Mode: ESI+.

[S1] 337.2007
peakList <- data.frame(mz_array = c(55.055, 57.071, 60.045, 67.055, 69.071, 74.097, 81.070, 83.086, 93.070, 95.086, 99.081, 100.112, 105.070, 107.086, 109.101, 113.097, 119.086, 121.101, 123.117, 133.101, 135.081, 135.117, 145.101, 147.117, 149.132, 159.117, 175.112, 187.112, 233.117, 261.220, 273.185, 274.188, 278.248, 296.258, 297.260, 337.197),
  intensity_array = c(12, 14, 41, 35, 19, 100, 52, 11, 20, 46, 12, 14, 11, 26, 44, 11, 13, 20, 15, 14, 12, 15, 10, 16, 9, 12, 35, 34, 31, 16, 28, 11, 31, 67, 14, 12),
  annotation = c("C4H7+", "C4H9+", NA, "C5H7+", "C5H9+", NA, "C6H9+", "C6H11+", "C7H9+", "C7H11+", "C6H11O+", NA, "C8H9+", "C8H11+", "C8H13+", "C7H13O+", "C9H11+", NA, NA, NA, "C9H11O+", NA, NA, NA, NA, NA, "C12H15O+", "C13H15O+", "C14H17O3+", NA, "C18H25O2+ loss of CH2O2 + H2O", NA, NA, NA, NA, NA))
Annotation?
Composition C19H29O5+; not identified further. Another ion of the same compound would help confirm this. (p = 0.97). Retention time: 6.9 min.

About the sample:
Source given for the study: environmental samples
MS platform: Q Exactive HF
Preparation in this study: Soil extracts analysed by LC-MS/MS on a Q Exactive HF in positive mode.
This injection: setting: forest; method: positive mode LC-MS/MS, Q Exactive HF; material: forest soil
Data set: Tuebingen Forest Soil Meta-Metabolome
Repository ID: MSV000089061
